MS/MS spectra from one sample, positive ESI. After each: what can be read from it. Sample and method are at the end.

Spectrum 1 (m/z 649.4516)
649.4535 | 100 [precursor]; 133.0869 | 17; 177.1131 | 13; 117.0916 | 12 [C6H13O2+]; 175.1340 | 7; 124.0814 | 6; 605.2808 | 6; 102.0683 | 5; 146.0953 | 5; 166.0906 | 4; 155.1014 | 4; 221.1392 | 4; 144.0770 | 3; 577.2853 | 3; 188.1045 | 3; 647.9409 | 3; 199.1270 | 3; 168.1089 | 2; 210.1161 | 2; 578.2954 | 2; 233.1773 | 2; 111.1183 | 2 [C8H15+]; 232.1317 | 2; 131.0701 | 2 [C6H11O3+]; 89.0603 | 2 [C4H9O2+]; 606.2828 | 2; 125.1345 | 1 [C9H17+]; 115.0759 | 1 [C6H11O2+].
Interpretation: Tentative composition C32H66NaO11+. Retention time: 20.8 min.

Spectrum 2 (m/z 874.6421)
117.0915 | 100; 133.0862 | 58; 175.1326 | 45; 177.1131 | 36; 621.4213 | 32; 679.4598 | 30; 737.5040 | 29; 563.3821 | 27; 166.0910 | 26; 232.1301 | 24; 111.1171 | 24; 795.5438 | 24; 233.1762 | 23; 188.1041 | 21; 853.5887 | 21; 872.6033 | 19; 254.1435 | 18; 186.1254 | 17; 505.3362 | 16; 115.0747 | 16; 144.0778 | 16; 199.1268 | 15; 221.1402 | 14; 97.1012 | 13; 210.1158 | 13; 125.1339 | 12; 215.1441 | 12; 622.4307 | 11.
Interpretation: Low-mass fragments fit 125.1339 C9H17+, 111.1171 C8H15+, 97.1012 C7H13+. Formula: undetermined. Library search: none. Retention time: 20.4 min.

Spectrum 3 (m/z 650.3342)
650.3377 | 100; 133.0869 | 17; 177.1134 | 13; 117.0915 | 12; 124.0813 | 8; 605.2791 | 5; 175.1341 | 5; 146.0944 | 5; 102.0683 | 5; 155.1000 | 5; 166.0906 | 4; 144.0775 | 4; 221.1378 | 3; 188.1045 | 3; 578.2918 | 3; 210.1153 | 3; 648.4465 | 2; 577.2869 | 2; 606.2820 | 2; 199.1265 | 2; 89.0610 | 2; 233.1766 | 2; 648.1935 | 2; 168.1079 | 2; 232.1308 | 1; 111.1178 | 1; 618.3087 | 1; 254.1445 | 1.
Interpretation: Losses from the precursor: C2H7N to 605.2791. Low-mass fragments fit 111.1178 C8H15+, 89.0610 C4H9O2+. Formula: undetermined. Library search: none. Retention time: 20.5 min.

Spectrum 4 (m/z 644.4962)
133.0868 | 100; 117.0914 | 84 [C6H13O2+]; 177.1132 | 72; 124.0823 | 42; 155.0999 | 33; 175.1337 | 30; 102.0682 | 29; 146.0944 | 29; 166.0913 | 28; 188.1042 | 26; 144.0772 | 25; 221.1391 | 24; 233.1757 | 20; 210.1162 | 14; 199.1257 | 13; 168.1090 | 11; 349.1866 | 10 [C16H29O8+]; 89.0607 | 9 [C4H9O2+]; 134.0898 | 8; 115.0766 | 8 [C6H11O2+]; 305.1587 | 8; 232.1297 | 7; 261.1341 | 7 [C12H21O6+]; 265.1688 | 6 [C12H25O6+]; 254.1445 | 6; 97.1020 | 6 [C7H13+]; 371.2351 | 6; 176.1351 | 6.
Interpretation: Likely CCCCCCCCCCCCOCCOCCOCCOCCOCCOCCOCCOCCOCCOCCO or a close isomer (C32H66O11, [M+NH4]+). Retention time: 20.8 min.
Candidates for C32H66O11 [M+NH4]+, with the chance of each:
  CCCCCCCCCCCCOCCOCCOCCOCCOCCOCCOCCOCCOCCOCCO: 0.71
  not listed: 0.29

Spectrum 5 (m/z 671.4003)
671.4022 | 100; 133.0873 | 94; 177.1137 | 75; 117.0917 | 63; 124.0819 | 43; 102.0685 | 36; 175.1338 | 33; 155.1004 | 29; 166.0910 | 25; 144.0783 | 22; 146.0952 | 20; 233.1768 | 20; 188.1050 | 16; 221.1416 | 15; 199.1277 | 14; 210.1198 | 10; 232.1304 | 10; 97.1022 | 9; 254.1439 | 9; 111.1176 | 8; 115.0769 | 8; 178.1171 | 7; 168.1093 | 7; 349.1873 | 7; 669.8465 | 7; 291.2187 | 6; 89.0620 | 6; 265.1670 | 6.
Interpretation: Low-mass fragments fit 111.1176 C8H15+, 97.1022 C7H13+, 89.0620 C4H9O2+. Formula: undetermined. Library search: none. Retention time: 21.1 min.

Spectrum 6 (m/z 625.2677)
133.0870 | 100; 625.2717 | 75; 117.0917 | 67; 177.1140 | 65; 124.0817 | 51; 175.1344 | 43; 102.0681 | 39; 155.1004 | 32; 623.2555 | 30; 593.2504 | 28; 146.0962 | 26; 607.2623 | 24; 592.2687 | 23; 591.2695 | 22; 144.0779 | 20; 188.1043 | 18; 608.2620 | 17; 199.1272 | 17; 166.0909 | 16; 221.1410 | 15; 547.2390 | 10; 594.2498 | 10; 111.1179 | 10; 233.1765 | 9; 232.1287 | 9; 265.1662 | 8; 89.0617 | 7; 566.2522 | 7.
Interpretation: Losses from the precursor: H2O to 607.2623. Low-mass fragments fit 111.1179 C8H15+, 89.0617 C4H9O2+. Formula: undetermined. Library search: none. Retention time: 21.1 min.

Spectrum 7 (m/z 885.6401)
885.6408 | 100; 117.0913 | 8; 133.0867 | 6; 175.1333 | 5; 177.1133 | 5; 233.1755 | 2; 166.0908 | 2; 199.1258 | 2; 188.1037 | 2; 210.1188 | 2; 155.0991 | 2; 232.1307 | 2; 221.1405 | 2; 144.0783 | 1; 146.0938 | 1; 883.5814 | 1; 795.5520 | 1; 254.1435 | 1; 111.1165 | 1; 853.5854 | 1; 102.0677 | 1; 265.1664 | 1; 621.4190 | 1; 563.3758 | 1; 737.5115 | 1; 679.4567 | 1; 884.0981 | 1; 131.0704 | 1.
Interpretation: Low-mass fragments fit 111.1165 C8H15+. Formula: undetermined. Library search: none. Retention time: 20.8 min.

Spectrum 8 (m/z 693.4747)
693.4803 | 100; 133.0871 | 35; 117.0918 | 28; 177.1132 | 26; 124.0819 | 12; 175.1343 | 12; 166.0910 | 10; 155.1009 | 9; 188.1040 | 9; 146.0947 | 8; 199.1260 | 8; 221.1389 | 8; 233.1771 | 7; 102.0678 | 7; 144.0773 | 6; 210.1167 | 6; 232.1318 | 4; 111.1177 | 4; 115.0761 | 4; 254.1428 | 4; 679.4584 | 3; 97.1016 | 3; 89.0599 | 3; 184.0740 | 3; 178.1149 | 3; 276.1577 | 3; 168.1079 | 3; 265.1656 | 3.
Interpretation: Low-mass fragments fit 111.1177 C8H15+, 97.1016 C7H13+, 89.0599 C4H9O2+. Formula: undetermined. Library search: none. Retention time: 20.5 min.

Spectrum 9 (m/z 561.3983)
561.4004 | 100 [precursor]; 117.0916 | 24 [C6H13O2+]; 133.0860 | 22; 177.1133 | 13; 124.0812 | 11; 102.0685 | 11; 175.1347 | 8; 155.1000 | 8; 146.0938 | 6; 233.1764 | 5; 115.0767 | 4 [C6H11O2+]; 188.1054 | 3; 144.0788 | 3; 166.0906 | 3; 108.0880 | 2; 178.1133 | 2; 221.1407 | 2; 111.1167 | 2 [C8H15+]; 131.0727 | 2 [C6H11O3+]; 125.1322 | 2 [C9H17+]; 89.0592 | 2 [C4H9O2+].
Interpretation: Tentatively Octaethylene glycol monododecyl ether, CCCCCCCCCCCCOCCOCCOCCOCCOCCOCCOCCOCCO or a related isomer (C28H58O9, [M+Na]+). Likely class: Organooxygen compounds. Retention time: 20.7 min.
Candidates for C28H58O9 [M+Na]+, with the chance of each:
  Octaethylene glycol monododecyl ether, CCCCCCCCCCCCOCCOCCOCCOCCOCCOCCOCCOCCO: 0.52
  not listed: 0.48

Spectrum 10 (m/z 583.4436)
133.0873 | 100; 117.0918 | 82 [C6H13O2+]; 102.0691 | 58; 177.1133 | 53; 175.1344 | 45; 368.3551 | 44; 124.0821 | 43; 155.1008 | 34; 166.0917 | 20; 221.1403 | 18; 89.0610 | 16 [C4H9O2+]; 111.1172 | 14 [C8H15+]; 188.1064 | 14; 146.0952 | 11; 563.3796 | 11; 168.1084 | 11; 144.0790 | 10; 233.1800 | 10; 109.1020 | 9 [C8H13+]; 125.1333 | 9 [C9H17+]; 447.2953 | 8; 491.3951 | 7 [C27H55O7+ (loss of C3H8O3)]; 97.1033 | 7 [C7H13+]; 369.3647 | 7; 123.1190 | 7 [C9H15+]; 176.1356 | 7; 565.4249 | 7; 569.4352 | 7 [C29H61O10+ (loss of CH2)].
Interpretation: Tentatively Polidocanol, CCCCCCCCCCCCOCCOCCOCCOCCOCCOCCOCCOCCOCCO or a related isomer (C30H62O10, [M+H]+). Retention time: 21.0 min.
Candidates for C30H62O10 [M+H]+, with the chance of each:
  Polidocanol, CCCCCCCCCCCCOCCOCCOCCOCCOCCOCCOCCOCCOCCO: 0.57
  CCCCCCCCCCCCC(O)COCCOCCOCCOCCOCCOCCOCCOCCO: 0.10
  CCCCCCCCCCOCC(C)OCC(C)OCCOCCOCCOCCOCCOCCOCCO: 0.04
  CCCCCCCOCCOCCOCCOCCOCCOCCOCCOCCOCCOCCCCC: 0.04
  CCCCCCCCOCCOCCOCCOCCOCCOCCOCCOCCOCCOCCCC: 0.03
  not listed: 0.22

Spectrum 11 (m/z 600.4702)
133.0873 | 100; 117.0919 | 69 [C6H13O2+]; 598.4277 | 61; 177.1133 | 60; 598.7627 | 46; 102.0688 | 30; 124.0818 | 27; 155.1005 | 26; 175.1344 | 25; 598.0906 | 19; 221.1389 | 18; 146.0949 | 16; 188.1060 | 14; 144.0769 | 12; 199.1273 | 11; 166.0910 | 10; 178.1165 | 10; 168.1086 | 9; 210.1181 | 9; 583.4429 | 8 [C30H63O10+ (loss of NH3)]; 233.1784 | 8; 131.0718 | 7 [C6H11O3+]; 111.1182 | 7 [C8H15+]; 257.2495 | 7 [C16H33O2+]; 415.2601 | 6 [C18H39O10+ (loss of C12H27N)]; 97.1026 | 6 [C7H13+]; 118.0960 | 6; 309.2429 | 5 [C19H33O3+].
Interpretation: Tentatively Polidocanol, CCCCCCCCCCCCOCCOCCOCCOCCOCCOCCOCCOCCOCCO or a related isomer (C30H62O10, [M+NH4]+). Likely class: Organooxygen compounds. Retention time: 21.0 min.
Candidates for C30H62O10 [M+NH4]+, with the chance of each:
  Polidocanol, CCCCCCCCCCCCOCCOCCOCCOCCOCCOCCOCCOCCOCCO: 0.61
  CCCCCCCCCCCCC(O)COCCOCCOCCOCCOCCOCCOCCOCCO: 0.09
  CCCCCCCCOCCOCCOCCOCCOCCOCCOCCOCCOCCOCCCC: 0.04
  CCCCCCOCCOCCOCCOCCOCCOCCOCCOCCOCCOCCCCCC: 0.04
  CCCCCCCOCCOCCOCCOCCOCCOCCOCCOCCOCCOCCCCC: 0.03
  not listed: 0.19

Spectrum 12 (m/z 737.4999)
737.5049 | 100 [precursor]; 133.0867 | 47; 117.0919 | 36 [C6H13O2+]; 177.1137 | 33; 175.1334 | 19; 144.0777 | 15; 155.1007 | 15; 166.0918 | 12; 221.1399 | 12; 188.1039 | 12; 124.0826 | 11; 146.0945 | 10; 210.1180 | 10; 102.0683 | 9; 199.1266 | 8; 233.1760 | 8; 111.1178 | 6 [C8H15+]; 254.1446 | 5; 735.7515 | 5; 232.1311 | 5; 265.1696 | 5 [C12H25O6+]; 131.0714 | 4 [C6H11O3+]; 125.1348 | 4 [C9H17+]; 735.5051 | 4; 115.0747 | 4 [C6H11O2+]; 679.4564 | 4; 243.1513 | 3; 621.4232 | 3 [C30H62NaO11+ (loss of C6H12O2)].
Interpretation: Tentative composition C36H74NaO13+. Another ion of the same compound would help confirm this. Retention time: 20.3 min.

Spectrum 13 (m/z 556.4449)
133.0869 | 100; 177.1141 | 64; 117.0926 | 28 [C6H13O2+]; 539.4185 | 21 [C28H59O9+ (loss of NH3)]; 257.2506 | 17 [C16H33O2+]; 221.1393 | 16; 146.0940 | 14; 124.0824 | 14; 371.2317 | 14 [C16H35O9+ (loss of C12H27N)]; 102.0692 | 12; 169.1961 | 10 [C12H25+]; 178.1170 | 9; 127.1496 | 9 [C9H19+]; 540.4199 | 8; 89.0592 | 8 [C4H9O2+]; 155.1002 | 8; 111.1183 | 7 [C8H15+]; 144.0784 | 7; 134.0926 | 7; 175.1332 | 7; 301.2768 | 7 [C18H37O3+]; 213.2278 | 5; 97.1011 | 5 [C7H13+]; 327.2095 | 5; 115.0747 | 4 [C6H11O2+]; 239.1499 | 4 [C10H23O6+]; 149.0876 | 4; 222.1433 | 4.
Interpretation: Tentatively Octaethylene glycol monododecyl ether, CCCCCCCCCCCCOCCOCCOCCOCCOCCOCCOCCOCCO or a related isomer (C28H58O9, [M+NH4]+). Likely class: Organooxygen compounds. Retention time: 21.1 min.
Candidates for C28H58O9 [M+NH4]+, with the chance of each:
  Octaethylene glycol monododecyl ether, CCCCCCCCCCCCOCCOCCOCCOCCOCCOCCOCCOCCO: 0.58
  not listed: 0.42

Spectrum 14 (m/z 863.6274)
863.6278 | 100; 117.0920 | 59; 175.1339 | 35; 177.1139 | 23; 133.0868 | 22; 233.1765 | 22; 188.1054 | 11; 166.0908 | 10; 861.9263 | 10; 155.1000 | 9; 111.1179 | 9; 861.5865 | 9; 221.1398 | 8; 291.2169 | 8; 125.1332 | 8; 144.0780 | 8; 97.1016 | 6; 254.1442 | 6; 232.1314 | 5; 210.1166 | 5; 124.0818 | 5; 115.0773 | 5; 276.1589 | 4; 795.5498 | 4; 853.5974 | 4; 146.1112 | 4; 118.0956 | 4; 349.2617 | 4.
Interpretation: Low-mass fragments fit 125.1332 C9H17+, 111.1179 C8H15+, 97.1016 C7H13+. Formula: undetermined. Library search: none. Retention time: 20.5 min.

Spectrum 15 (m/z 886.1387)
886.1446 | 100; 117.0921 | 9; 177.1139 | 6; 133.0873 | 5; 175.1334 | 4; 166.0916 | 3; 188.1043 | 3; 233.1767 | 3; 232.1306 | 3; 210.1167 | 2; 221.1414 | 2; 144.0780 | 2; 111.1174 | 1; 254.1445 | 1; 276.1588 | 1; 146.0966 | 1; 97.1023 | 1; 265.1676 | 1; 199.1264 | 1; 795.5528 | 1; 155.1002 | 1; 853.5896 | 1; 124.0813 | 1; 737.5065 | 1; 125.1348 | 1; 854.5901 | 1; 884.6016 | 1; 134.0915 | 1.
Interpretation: Low-mass fragments fit 125.1348 C9H17+, 111.1174 C8H15+, 97.1023 C7H13+. Formula: undetermined. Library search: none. Retention time: 20.5 min.

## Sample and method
Organism or sample type: Nostoc calcicola
MS platform: impact
Fraction: BB7
Title: Fractionation of strain 142 and 5
